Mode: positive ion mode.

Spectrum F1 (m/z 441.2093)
strong (>30%): 109.102 [C8H13+] 111.081 [C7H11O+] 113.059 [C6H9O2+] 121.063 123.042 123.081 123.115 125.019 137.059 139.073 [C6H12NaO2+] 139.113 149.134 151.148 [C11H19+] 165.086 179.068 181.083 193.083 195.098 197.077 209.077 223.094 235.130 237.109 239.090 251.124 [C12H20NaO4+ (loss of C8H14O5)] 255.119 295.153
medium (5-30%): 95.050 [C6H7O+] 97.064 [C6H9O+] 111.119 121.101 [C9H13+] 183.063 297.129 [C13H22NaO6+ (loss of C7H12O3)] 311.139 439.228 439.409
Interpretation: C20H34NaO9+; most likely C20H34O9 as [M+Na]+. No structure assigned. A better scan would help confirm this. Confidence 0.81. Retention 6.2 min.

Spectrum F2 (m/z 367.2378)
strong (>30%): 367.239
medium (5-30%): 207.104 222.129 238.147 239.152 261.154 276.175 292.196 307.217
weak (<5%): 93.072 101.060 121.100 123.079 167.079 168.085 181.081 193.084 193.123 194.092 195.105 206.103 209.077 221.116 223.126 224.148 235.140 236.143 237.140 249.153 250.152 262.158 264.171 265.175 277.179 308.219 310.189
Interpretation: Ion formula C23H31N2O2+; adduct and structure open. A better scan would help confirm this. Retention 3.5 min.

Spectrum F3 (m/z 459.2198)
strong (>30%): 123.041 137.058 197.077 269.137 329.157 457.351
medium (5-30%): 95.047 [C4H8NaO+] 97.066 [C6H9O+] 109.104 111.081 [C7H11O+] 121.063 121.102 122.096 123.078 123.117 [C9H15+] 125.061 137.095 [C9H13O+] 139.075 [C8H11O2+] 165.049 179.068 179.101 181.082 183.061 193.081 195.101 207.098 [C10H16NaO3+] 209.083 221.117 [C13H17O3+] 235.134 237.112 239.093 [C12H15O5+] 253.106 [C11H18NaO5+] 255.121 267.121 [C12H20NaO5+ (loss of C8H16O5)] 325.170 457.248
Interpretation: Tentative composition C20H36NaO10+. Another ion of the same compound would help confirm this. Confidence 0.86. Retention 6.6 min.

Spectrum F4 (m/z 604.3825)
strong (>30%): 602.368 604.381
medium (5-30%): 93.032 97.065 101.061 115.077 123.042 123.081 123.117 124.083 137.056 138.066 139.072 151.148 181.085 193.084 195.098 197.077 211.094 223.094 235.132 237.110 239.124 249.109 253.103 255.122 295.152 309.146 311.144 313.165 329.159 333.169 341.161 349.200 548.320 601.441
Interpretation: Precursor loses C4H8 to 548.320. Low-mass fragments fit 151.148 C11H19+, 123.117 C9H15+, 101.061 C5H9O2+. Ranked ion formulas (unconfirmed): C32H55NNaO8+ (96% of fragment height). Retention 6.3 min.

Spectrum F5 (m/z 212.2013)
strong (>30%): 170.153 [C10H20NO+ (loss of C3H6)] 212.202 [C13H26NO+ precursor]
medium (5-30%): 72.045 [C3H6NO+ (loss of C10H20)] 81.075 93.070 [C7H9+ (loss of C6H17NO)] 95.087 [C7H11+ (loss of C6H15NO)] 97.066 [C6H9O+ (loss of C7H17N)] 107.087 [C8H11+ (loss of C5H15NO)] 109.102 [C8H13+ (loss of C5H13NO)] 111.080 [C7H11O+ (loss of C6H15N)] 121.100 123.080 123.117 [C9H15+ (loss of C4H11NO)]
weak (<5%): 102.079 105.071 [C8H9+ (loss of C5H17NO)] 109.065 [C7H9O+ (loss of C6H17N)] 119.084 125.100 157.020 161.101 191.004
Interpretation: C13H26NO+; most likely C13H25NO as [M+H]+. No structure assigned. Confidence 0.87. Retention 4.4 min.
Structure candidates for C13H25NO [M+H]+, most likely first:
  0.29 N-Ethyl-4-menthane-3-carboxamide, CCNC(=O)C1CC(C)CCC1C(C)C
  0.71 none of these

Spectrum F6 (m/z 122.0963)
strong (>30%): 106.065 [C7H8N+ (loss of CH4)] 122.096
medium (5-30%): 79.055 [C6H7+ (loss of C2H5N)] 80.052 105.044 107.073 120.080
weak (<5%): 77.041 95.056
Interpretation: C8H12N+; most likely C8H11N as [M+H]+. No structure assigned. Confidence 0.88. Retention 6.1 min.
Structure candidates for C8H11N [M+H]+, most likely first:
  0.21 2,4,6-Trimethylpyridine, Cc1cc(C)nc(C)c1
  0.04 3,5-Xylidine, Cc1cc(C)cc(N)c1
  0.03 2,3-Xylidine, Cc1cccc(N)c1C
  0.03 2,4-Dimethylaniline, Cc1ccc(N)c(C)c1
  0.69 none of these

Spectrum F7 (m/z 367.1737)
strong (>30%): 109.102 [C8H13+] 119.086 [C9H11+] 121.101 [C9H13+] 123.043 123.080 123.118 [C9H15+] 137.095 [C9H13O+] 179.068 181.083 183.063 207.104 209.081 237.110 284.297 307.156
medium (5-30%): 85.032 97.069 109.066 111.080 [C7H11O+] 113.059 [C6H9O2+] 121.083 129.054 [C6H9O3+] 137.135 151.109 161.132 [C12H17+] 163.147 [C12H19+] 165.052 165.085 167.107 [C10H15O2+] 177.091 [C11H13O2+ (loss of C8H14O5)] 197.079 207.137 [C13H19O2+ (loss of C6H8O5)] 223.096 307.114 365.148 365.231
Interpretation: Tentative composition C19H27O7+. A better scan would help confirm this. Confidence 0.81. Retention 6.1 min.
Structure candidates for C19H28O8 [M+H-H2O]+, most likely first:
  0.30 Artesunate, CC1CCC2C(C)C(OC(=O)CCC(=O)O)OC3OC4(C)CCC1C32OO4
  0.70 none of these

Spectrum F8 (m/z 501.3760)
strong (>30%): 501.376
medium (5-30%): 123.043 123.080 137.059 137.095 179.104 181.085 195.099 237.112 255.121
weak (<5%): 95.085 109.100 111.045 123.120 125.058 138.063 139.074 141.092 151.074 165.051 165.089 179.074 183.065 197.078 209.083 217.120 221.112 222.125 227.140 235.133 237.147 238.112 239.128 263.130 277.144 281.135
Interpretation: Low-mass fragments fit 141.092 C8H13O2+. Retention 6.1 min.

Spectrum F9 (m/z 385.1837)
strong (>30%): 123.043 181.087 183.062 255.120
medium (5-30%): 95.087 97.064 [C6H9O+] 107.088 109.066 [C7H9O+] 109.100 [C8H13+] 121.064 121.103 123.081 125.021 133.101 [C10H13+] 135.079 137.057 137.095 [C9H13O+] 138.061 139.075 [C8H11O2+] 147.114 149.132 [C11H17+] 153.091 [C9H13O2+] 159.120 161.132 [C12H17+] 165.054 165.088 179.068 179.101 195.102 197.082 209.074 211.095 [C11H15O4+ (loss of C8H14O4)] 237.111 253.102 311.149 [C16H23O6+ (loss of C3H6O2)] 385.181 [C19H29O8+ precursor]
Interpretation: C19H29O8+; most likely C19H28O8 as [M+H]+. No structure assigned. A better scan would help confirm this. Confidence 0.71. Retention 6.4 min.

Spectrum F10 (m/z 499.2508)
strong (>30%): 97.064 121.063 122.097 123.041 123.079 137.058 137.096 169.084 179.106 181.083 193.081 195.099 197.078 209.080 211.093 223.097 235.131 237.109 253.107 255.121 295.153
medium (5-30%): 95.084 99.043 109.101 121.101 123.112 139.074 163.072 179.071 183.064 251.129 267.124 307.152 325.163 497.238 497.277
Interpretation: Low-mass fragments fit 121.101 C9H13+, 109.101 C8H13+. Retention 6.4 min.

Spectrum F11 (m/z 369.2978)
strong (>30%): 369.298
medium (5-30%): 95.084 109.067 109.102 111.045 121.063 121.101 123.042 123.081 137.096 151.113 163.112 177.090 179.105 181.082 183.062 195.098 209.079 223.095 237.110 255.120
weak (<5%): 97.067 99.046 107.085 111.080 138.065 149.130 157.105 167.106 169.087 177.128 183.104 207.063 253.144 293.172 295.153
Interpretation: Tentative composition C22H41O4+. A better scan would help confirm this. Retention 6.1 min.

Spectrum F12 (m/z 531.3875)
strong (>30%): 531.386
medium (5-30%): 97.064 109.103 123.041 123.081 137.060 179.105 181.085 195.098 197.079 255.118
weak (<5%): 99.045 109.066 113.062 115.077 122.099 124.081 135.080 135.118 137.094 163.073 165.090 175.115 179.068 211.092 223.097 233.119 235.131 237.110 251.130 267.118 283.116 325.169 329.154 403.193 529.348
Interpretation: Low-mass fragments fit 135.118 C10H15+, 99.045 C5H7O2+. Ranked ion formulas (unconfirmed): C27H56NaO8+ (69% of fragment height). Retention 5.8 min.

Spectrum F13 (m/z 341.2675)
strong (>30%): 137.096 [C9H13O+] 341.267 [C20H37O4+ precursor]
medium (5-30%): 81.071 [C6H9+] 83.050 [C5H7O+] 93.069 [C7H9+] 95.086 [C7H11+] 97.065 [C6H9O+] 97.101 [C7H13+] 105.031 107.087 [C8H11+] 109.064 [C7H9O+] 109.103 110.107 111.044 [C6H7O2+] 111.080 [C7H11O+] 119.084 [C9H11+] 121.101 [C9H13+] 123.043 123.080 123.115 [C9H15+] 125.060 [C7H9O2+] 125.097 [C8H13O+] 127.111 [C8H15O+] 135.117 [C10H15+] 137.131 139.113 141.089 149.134 151.154 153.054 [C8H9O3+ (loss of C12H28O)] 163.146 177.128 [C12H17O+ (loss of C8H20O3)] 183.062 205.162 209.078 321.280
Interpretation: Tentative composition C20H37O4+. Confidence 0.59. Retention 5.6 min.

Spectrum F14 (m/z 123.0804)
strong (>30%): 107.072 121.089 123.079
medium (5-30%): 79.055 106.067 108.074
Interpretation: C8H11O+; most likely C8H10O as [M+H]+. No structure assigned. Retention 5.7 min.

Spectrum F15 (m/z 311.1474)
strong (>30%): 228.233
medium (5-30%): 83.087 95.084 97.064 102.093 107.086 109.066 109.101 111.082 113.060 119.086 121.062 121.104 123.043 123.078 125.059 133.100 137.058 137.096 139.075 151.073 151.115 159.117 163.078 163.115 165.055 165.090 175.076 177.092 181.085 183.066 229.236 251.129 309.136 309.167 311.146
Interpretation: Tentative composition C14H24NaO6+. A better scan would help confirm this. Much of the strong signal is not assigned to this ion. Retention 6.3 min.

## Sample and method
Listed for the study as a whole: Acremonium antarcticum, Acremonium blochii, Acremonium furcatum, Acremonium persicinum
Mass spectrometer: impact HD
Preparation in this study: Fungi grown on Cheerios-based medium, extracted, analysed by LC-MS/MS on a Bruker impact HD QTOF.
Medium: Cheerios-based medium
Method: LC-MS/MS, Bruker impact HD
Study: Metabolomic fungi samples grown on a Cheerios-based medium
Keywords: Metabolomic, fungi, Microbes, Cheerios
